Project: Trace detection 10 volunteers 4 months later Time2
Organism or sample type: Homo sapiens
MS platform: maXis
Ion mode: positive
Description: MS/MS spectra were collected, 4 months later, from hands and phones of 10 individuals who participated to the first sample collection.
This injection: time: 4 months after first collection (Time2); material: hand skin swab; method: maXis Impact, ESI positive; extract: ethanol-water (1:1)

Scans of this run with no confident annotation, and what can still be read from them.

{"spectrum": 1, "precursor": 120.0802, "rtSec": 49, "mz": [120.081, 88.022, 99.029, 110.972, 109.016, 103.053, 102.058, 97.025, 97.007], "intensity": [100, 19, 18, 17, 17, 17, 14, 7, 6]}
Ion formula probably C8H10N+. May be an in-source fragment.

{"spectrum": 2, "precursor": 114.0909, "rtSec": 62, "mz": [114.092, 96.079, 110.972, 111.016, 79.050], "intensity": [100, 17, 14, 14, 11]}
Composition C6H12NO+; not identified further. This scan alone may not settle the call.

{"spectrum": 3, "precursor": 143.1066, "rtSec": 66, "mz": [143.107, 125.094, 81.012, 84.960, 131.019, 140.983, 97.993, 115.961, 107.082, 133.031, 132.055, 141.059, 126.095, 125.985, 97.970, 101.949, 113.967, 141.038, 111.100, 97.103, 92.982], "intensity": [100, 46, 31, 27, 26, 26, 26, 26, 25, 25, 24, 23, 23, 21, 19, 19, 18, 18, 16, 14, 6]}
Composition C8H15O2+; not identified further. Much of the strong signal is not assigned to this ion.

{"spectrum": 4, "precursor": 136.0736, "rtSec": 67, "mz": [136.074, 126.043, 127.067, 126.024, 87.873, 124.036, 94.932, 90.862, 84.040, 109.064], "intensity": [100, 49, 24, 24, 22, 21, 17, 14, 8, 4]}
Ion formula probably C6H11NNaO+. This ion alone may not settle the call.

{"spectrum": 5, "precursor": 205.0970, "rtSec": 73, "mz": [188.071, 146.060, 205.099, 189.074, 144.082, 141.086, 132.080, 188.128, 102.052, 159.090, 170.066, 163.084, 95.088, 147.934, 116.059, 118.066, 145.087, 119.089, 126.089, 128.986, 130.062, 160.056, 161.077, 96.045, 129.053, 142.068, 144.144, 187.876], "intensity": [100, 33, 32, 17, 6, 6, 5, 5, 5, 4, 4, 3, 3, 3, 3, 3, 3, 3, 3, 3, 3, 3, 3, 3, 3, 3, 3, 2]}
Likely Tryptophan, NC(Cc1c[nH]c2ccccc12)C(=O)O (C11H12N2O2, [M+H]+). Estimated probability 0.80.
Assigned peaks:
- 205.099 = precursor
- 188.071 = C11H10NO2+ (NH3 lost)
- 146.060 = C9H8NO+ (C2H5NO lost)
- 144.082 = C10H10N+ (CH3NO2 lost)
- 132.080 = C9H10N+ (C2H3NO2 lost)
Possible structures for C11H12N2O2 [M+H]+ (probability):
- 0.80 Tryptophan, NC(Cc1c[nH]c2ccccc12)C(=O)O
- 0.20 other

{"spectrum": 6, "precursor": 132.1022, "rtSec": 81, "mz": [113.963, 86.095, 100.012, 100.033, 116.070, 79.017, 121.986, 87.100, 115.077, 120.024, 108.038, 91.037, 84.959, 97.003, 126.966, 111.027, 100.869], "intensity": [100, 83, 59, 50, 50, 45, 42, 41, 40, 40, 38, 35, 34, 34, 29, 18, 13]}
Composition C6H14NO2+; not identified further. Much of the strong signal is not assigned to this ion.

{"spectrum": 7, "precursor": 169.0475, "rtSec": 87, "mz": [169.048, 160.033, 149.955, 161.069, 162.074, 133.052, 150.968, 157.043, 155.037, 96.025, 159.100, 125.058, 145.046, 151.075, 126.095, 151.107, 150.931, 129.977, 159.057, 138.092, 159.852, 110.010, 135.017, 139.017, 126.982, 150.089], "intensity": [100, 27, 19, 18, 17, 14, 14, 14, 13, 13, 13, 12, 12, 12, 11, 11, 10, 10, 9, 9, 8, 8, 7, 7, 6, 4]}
Ion formula probably C6H10NaO4+. This ion alone may not settle the call.

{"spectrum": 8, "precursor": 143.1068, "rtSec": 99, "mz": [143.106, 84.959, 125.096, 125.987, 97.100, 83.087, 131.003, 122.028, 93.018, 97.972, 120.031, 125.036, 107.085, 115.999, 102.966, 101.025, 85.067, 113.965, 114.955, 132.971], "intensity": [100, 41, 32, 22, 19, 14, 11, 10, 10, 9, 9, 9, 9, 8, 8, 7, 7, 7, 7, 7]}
Composition C8H15O2+; not identified further.

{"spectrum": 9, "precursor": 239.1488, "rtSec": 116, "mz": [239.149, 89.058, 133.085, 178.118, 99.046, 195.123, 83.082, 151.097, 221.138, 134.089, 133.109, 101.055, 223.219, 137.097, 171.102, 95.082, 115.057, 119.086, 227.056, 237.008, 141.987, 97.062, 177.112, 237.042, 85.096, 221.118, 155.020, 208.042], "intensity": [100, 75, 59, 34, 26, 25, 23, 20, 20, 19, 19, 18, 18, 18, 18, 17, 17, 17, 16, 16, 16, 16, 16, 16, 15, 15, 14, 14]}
Ion formula probably C10H23O6+.

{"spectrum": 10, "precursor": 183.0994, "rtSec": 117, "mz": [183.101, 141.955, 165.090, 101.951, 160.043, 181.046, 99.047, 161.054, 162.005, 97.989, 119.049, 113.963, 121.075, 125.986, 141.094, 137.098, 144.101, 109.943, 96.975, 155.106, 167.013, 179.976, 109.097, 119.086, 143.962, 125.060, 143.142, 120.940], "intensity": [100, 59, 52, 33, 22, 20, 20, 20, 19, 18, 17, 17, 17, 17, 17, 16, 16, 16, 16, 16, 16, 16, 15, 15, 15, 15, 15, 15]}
Ion formula probably C10H15O3+. This scan alone may not settle the call. Much of the strong signal is not assigned to this ion.

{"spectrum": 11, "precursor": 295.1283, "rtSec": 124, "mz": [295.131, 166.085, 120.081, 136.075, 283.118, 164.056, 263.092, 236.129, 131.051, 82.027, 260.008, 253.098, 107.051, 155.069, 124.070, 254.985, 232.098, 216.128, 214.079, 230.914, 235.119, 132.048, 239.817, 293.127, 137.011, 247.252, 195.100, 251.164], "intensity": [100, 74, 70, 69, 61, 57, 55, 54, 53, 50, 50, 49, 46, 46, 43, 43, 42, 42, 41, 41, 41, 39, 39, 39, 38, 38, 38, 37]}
Ion formula probably C14H19N2O5+. This scan alone may not settle the call.

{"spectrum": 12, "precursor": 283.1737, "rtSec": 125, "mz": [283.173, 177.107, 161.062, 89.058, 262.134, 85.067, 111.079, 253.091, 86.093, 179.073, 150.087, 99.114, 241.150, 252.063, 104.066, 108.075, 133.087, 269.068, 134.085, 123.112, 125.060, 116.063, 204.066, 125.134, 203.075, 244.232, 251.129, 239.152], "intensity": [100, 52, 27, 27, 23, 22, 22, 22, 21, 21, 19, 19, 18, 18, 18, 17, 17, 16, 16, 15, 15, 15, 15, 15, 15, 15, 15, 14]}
Composition C12H27O7+; not identified further. This scan alone may not settle the call. Much of the strong signal is not assigned to this ion.

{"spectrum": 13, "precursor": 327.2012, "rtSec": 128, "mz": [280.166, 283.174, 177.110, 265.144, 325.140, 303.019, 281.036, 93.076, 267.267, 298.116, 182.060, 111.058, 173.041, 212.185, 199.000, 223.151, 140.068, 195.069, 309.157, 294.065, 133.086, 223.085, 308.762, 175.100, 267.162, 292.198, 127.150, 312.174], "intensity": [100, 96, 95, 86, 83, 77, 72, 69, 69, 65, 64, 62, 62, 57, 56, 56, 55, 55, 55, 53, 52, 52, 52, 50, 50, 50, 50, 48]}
Ion formula probably C14H31O8+. This scan alone may not settle the call.

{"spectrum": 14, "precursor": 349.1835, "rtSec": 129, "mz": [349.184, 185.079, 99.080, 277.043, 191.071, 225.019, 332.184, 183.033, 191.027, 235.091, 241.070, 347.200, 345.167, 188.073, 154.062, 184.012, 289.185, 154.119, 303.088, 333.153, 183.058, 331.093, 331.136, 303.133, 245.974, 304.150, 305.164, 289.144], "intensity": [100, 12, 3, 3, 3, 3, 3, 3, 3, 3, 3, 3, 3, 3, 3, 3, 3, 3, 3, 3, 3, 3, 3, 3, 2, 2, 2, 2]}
Ion formula probably C14H30NaO8+. This ion alone may not settle the call.

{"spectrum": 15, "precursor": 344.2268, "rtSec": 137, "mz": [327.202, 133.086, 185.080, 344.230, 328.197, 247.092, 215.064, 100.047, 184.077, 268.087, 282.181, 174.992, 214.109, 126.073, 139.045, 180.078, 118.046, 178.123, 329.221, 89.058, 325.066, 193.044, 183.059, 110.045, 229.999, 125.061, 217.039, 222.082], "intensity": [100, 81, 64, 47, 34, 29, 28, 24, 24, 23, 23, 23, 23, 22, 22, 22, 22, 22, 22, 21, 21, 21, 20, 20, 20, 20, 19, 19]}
Composition C14H34NO8+; not identified further. This scan alone may not settle the call.

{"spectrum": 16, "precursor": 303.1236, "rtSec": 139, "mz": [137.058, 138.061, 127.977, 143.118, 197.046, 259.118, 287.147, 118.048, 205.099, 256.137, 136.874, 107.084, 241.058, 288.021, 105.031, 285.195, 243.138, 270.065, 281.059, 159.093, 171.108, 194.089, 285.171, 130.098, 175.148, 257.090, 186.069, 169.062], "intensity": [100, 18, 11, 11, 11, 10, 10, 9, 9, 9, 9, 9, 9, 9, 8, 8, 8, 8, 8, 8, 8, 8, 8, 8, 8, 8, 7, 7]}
Ion formula probably C17H19O5+. This scan alone may not settle the call. Estimated probability 0.74.
Assigned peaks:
- 205.099 = C16H13+ (CH6O5 lost)
- 197.046 = C9H9O5+
- 137.058 = C8H9O2+
- 107.084 = C8H11+

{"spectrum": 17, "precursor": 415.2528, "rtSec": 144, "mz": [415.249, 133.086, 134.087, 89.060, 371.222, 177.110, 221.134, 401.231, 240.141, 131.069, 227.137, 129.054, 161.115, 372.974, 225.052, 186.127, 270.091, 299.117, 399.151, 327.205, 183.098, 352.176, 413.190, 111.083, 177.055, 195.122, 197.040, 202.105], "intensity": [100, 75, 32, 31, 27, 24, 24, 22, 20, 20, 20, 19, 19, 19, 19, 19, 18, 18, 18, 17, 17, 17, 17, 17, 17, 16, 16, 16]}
Composition C18H39O10+; not identified further. This scan alone may not settle the call.

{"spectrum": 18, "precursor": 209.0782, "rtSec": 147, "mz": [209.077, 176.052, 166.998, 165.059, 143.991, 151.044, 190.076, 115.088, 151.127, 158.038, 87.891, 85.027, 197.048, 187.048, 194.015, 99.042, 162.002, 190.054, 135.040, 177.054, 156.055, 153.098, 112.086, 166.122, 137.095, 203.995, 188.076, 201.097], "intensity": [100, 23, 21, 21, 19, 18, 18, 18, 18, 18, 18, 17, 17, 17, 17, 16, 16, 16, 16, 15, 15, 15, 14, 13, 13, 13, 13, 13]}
Ion formula probably C9H14NaO4+. This ion alone may not settle the call. Much of the strong signal is not assigned to this ion.

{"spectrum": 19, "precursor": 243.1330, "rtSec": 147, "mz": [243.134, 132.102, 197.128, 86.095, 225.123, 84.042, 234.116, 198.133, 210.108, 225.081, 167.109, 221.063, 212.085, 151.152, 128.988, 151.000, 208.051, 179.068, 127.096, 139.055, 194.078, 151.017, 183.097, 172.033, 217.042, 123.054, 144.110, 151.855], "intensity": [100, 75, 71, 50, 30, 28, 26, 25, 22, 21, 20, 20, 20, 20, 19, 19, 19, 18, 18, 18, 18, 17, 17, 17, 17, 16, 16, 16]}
Ion formula probably C11H19N2O4+. Much of the strong signal is not assigned to this ion.
